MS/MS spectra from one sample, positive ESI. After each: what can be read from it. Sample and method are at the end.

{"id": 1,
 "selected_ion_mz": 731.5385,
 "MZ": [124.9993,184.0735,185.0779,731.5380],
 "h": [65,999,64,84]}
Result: Probably PC 32:2, C40H76NO8P, as [M+H]+. The selected precursor is its M+1 isotope peak. (p = 0.79). RT = 14.3 min

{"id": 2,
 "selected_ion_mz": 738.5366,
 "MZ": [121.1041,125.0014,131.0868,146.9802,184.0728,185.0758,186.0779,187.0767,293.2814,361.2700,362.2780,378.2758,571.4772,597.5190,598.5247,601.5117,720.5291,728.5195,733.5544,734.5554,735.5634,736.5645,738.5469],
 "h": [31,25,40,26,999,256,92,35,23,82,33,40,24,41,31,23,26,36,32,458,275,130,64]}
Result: Tentative composition C42H77NO7P+. Much of the strong signal is not assigned to this ion. RT = 16.4 min

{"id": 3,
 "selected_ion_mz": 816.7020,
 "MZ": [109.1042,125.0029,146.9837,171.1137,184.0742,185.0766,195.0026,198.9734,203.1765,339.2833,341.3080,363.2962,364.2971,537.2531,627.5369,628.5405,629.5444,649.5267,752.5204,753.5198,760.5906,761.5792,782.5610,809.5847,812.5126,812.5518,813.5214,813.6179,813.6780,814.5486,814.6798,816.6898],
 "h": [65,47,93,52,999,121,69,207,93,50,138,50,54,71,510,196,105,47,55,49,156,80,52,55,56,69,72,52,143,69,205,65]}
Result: Probably SM 42:1;O2, C47H95N2O6P, as [M+H]+. The selected precursor is its M+1 isotope peak. (p = 0.71). RT = 13.0 min

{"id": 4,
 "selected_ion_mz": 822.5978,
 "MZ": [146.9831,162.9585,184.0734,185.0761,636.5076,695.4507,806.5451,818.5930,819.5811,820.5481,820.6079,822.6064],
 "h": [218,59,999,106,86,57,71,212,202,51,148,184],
 "label": ["","","","","C38H71NO4P+","","","","","","","precursor"]}
Result: C47H85NO8P+; most likely C47H84NO8P as [M+H]+. No structure assigned. (p = 0.88). RT = 10.6 min

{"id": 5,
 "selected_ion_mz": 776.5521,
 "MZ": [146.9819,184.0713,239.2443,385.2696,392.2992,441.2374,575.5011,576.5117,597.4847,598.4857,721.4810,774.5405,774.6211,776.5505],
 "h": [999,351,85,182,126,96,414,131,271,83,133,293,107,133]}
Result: Tentative composition C45H79NO7P+. RT = 10.0 min

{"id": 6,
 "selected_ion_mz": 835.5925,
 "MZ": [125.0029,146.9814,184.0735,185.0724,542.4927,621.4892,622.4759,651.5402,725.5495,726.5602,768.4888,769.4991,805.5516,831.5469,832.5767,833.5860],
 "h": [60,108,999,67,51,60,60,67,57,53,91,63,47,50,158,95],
 "label": ["","","","","C36H64NO2+","","","","","C45H77NO4P+","","","C45H78N2O8P+ (C2H6 lost)","","",""]}
Result: Tentative composition C47H84N2O8P+. (p = 0.61). RT = 15.6 min

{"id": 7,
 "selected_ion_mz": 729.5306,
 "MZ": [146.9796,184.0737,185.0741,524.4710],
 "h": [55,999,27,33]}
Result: A weak lead: PC 32:3, C40H74NO8P, [M+H]+. The selected precursor is its M+1 isotope peak. (p = 0.70). RT = 11.0 min

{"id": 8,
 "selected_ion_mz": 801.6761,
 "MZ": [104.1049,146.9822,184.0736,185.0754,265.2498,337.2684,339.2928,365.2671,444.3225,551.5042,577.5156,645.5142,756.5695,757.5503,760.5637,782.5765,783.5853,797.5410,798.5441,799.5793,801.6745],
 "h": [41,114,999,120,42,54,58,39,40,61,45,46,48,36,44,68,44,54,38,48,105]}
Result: A weak lead: SM 41:2;O2, C46H91N2O6P, [M+H]+. The selected precursor is its M+2 isotope peak. (p = 0.61). RT = 12.2 min

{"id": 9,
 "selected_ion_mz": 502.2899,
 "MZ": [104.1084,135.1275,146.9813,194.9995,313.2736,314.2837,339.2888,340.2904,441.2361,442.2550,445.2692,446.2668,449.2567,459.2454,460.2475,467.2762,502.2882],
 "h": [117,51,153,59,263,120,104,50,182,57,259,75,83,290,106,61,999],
 "label": ["C5H14NO+","","","","C19H37O3+","","","","C21H39NaO6P+ (C2H7NO lost)","","","","","C21H41NaO7P+ (C2H5N lost)","","","precursor"]}
Result: Tentative composition C23H46NNaO7P+. (p = 0.85). RT = 8.0 min

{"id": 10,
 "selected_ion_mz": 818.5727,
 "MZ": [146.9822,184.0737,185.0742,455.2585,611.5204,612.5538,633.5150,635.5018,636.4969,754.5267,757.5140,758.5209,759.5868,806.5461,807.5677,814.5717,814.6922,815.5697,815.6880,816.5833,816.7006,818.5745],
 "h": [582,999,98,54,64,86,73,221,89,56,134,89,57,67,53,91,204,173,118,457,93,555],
 "label": ["","","","","","","","","","","C43H75NaO7P+ (C2H7NO lost)","","","","","","","","","","","precursor"]}
Result: Tentative composition C45H82NNaO8P+. This scan alone may not settle the call. (p = 0.81). RT = 10.4 min

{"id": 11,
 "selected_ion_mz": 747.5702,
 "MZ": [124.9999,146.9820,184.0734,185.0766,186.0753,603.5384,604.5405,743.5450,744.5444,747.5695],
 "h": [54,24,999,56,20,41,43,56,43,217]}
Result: Probably PC 33:1, C41H80NO8P, as [M+H]+. The selected precursor is its M+1 isotope peak. (p = 0.86). RT = 10.6 min

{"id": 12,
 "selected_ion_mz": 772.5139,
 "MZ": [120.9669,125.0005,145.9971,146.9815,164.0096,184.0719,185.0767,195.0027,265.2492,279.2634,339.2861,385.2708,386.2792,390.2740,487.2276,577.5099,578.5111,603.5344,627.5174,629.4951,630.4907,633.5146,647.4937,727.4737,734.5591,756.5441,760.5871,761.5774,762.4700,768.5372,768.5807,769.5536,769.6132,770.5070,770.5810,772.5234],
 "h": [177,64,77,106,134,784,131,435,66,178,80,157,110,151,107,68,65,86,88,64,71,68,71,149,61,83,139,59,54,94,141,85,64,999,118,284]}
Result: Tentative composition C41H75NO10P+. RT = 13.6 min

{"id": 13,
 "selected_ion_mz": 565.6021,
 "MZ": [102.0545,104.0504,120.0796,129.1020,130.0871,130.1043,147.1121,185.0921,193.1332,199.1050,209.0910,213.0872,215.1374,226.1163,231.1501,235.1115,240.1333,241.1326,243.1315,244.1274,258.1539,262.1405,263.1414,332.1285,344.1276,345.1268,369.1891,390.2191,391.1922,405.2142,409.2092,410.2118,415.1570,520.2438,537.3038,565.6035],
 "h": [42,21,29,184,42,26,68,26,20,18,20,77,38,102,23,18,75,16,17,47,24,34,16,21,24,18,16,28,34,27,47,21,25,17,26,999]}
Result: Formula: undetermined. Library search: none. RT = 4.0 min

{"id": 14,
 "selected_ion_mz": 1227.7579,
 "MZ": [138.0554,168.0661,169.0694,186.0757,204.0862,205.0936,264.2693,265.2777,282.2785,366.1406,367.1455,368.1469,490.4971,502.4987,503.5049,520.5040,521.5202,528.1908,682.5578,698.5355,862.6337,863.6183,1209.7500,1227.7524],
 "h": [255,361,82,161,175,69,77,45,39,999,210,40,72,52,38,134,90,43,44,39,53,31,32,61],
 "label": ["C7H8NO2+","C8H10NO3+","","C8H12NO4+","C8H14NO5+","","C18H34N+","","","C14H24NO10+","","","C33H64NO+","C34H64NO+","","","","","","","","","","precursor"]}
Result: Tentatively CCCCCCCCCCCCCC=CC(O)C(COC1OC(CO)C(OC2OC(CO)C(OC3OC(CO)C(O)C(O)C3NC(C)=O)C(OC3OC(CO)C(O)C(O)C3O)C2O)C(O)C1O)NC(=O)CCCCCCCCCCCCCCC or a related isomer (C60H110N2O23, [M+H]+). (p = 0.52). RT = 11.3 min

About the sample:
Organism: Homo sapiens
MS platform: maXis
Preparation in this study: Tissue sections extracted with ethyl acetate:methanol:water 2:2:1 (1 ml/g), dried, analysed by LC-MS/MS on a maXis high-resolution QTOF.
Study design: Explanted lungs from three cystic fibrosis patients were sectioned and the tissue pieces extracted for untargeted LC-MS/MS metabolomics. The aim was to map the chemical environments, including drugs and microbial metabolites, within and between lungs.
Run details: extract: ethyl acetate:methanol:water 2:2:1; material: lung tissue; clinical group: cystic fibrosis
Dataset: Cystic Fibrosis Human lung tissue
Repository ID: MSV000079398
